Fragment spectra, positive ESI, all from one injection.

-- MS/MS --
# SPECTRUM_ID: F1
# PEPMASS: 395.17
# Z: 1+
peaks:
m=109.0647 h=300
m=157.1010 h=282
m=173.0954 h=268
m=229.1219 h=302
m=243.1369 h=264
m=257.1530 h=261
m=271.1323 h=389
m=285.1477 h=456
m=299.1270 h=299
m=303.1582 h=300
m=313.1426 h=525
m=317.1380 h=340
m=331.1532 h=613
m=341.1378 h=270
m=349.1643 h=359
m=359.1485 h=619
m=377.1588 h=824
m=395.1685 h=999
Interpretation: By mass alone: 157.1010 C12H13+, 109.0647 C7H9O+. Retention 5.5 min.

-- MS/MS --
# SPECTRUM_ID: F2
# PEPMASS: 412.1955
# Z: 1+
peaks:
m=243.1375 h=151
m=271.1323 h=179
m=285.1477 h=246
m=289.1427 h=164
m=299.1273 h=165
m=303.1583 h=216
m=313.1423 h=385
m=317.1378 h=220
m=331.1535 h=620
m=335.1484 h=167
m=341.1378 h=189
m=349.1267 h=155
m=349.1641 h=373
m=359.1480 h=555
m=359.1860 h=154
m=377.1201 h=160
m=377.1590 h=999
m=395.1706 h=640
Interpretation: No annotation. Retention 5.5 min.

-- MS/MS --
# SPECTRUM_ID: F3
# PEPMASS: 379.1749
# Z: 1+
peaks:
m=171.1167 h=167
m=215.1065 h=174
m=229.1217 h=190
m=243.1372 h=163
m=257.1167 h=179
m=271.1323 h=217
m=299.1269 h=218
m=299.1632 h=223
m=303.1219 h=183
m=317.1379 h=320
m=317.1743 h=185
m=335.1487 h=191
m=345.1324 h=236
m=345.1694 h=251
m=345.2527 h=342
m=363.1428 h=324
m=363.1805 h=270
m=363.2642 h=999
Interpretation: By mass alone: 171.1167 C13H15+. Retention 5.5 min.
